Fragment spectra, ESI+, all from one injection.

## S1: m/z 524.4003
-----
- 524.400 (999) C36H50N3+ precursor
- 230.191 (334) C16H24N+
- 295.217 (113) C20H27N2+
- 335.249 (27) C23H31N2+
- 244.206 (20) C17H26N+
- 106.065 (17) C7H8N+
- 93.057 (16)
- 92.050 (12)
- 132.081 (8)
- 118.065 (7)
- 134.097 (7)
- 130.065 (7)
- 281.201 (7)
-----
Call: Best ion formula, uncertain: C36H50N3+. Likely class: Pyridines and derivatives. Retention time: 432 s.
Chance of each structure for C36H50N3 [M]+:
- 12% C(=CCc1cccnc1)CCCCCCCC[n+]1cccc(CCCCCCC=CCCc2cccnc2)c1
- 88% not listed

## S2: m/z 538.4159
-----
- 538.416 (999) C37H52N3+ precursor
- 244.206 (354) C17H26N+
- 295.217 (103) C20H27N2+
- 93.057 (26)
- 349.264 (25) C24H33N2+
- 230.191 (15) C16H24N+
- 106.065 (13)
- 391.311 (12)
- 92.050 (11)
- 120.081 (7)
-----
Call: Best ion formula, uncertain: C37H52N3+. Likely class: Pyridines and derivatives. Retention time: 433 s.
Chance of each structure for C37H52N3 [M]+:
- 30% C(=CCc1cccnc1)CCCCCCCCC[n+]1cccc(CCCCCCC=CCCc2cccnc2)c1
- 70% not listed

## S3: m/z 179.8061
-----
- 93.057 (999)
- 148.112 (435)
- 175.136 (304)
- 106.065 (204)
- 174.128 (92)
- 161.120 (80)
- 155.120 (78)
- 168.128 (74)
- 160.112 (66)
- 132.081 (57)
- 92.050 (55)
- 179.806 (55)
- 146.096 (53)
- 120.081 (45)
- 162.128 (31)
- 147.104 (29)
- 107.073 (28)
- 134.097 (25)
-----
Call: Not annotated. Retention time: 436 s.

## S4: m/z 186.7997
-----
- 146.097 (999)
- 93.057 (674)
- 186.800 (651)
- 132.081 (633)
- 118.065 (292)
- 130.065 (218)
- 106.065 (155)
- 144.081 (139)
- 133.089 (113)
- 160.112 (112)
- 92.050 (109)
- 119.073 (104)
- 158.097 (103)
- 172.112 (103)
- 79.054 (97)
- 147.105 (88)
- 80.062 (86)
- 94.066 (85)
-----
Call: No annotation. Retention time: 436 s.

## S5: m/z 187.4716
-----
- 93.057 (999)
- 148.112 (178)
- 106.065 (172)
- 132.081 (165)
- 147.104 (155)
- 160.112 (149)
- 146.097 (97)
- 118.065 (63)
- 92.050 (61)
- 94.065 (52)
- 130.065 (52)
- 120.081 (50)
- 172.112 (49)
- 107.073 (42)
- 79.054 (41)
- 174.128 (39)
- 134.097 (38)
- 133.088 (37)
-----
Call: Unknown. Retention time: 437 s.

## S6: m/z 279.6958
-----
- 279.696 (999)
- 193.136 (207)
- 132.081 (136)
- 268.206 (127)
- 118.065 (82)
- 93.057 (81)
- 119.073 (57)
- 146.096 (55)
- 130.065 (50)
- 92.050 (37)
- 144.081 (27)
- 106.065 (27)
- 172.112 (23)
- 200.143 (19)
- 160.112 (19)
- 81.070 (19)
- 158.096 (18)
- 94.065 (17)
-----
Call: No annotation. Retention time: 438 s.

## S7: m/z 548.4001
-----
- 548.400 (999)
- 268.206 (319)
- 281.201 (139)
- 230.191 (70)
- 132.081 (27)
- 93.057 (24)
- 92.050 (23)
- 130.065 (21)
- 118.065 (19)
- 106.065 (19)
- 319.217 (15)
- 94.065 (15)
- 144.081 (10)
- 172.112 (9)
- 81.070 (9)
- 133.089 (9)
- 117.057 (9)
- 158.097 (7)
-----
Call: Small ions: 132.081 C9H10N+, 130.065 C9H8N+, 118.065 C8H8N+, 106.065 C7H8N+, 92.050 C6H6N+. Ranked ion formulas (unconfirmed): C38H50N3+ (score 0.21, explains 100%). Retention time: 440 s.

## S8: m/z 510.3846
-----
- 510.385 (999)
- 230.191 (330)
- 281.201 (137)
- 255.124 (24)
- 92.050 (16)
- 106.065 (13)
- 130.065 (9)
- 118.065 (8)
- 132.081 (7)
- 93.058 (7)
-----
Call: Ranked ion formulas (unconfirmed): C35H48N3+ (score 0.46, explains 91%). Retention time: 441 s.

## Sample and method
Source given for the study: Coral
Mass spectrometer: Q Exactive
Project: Coral Organelles
Accession: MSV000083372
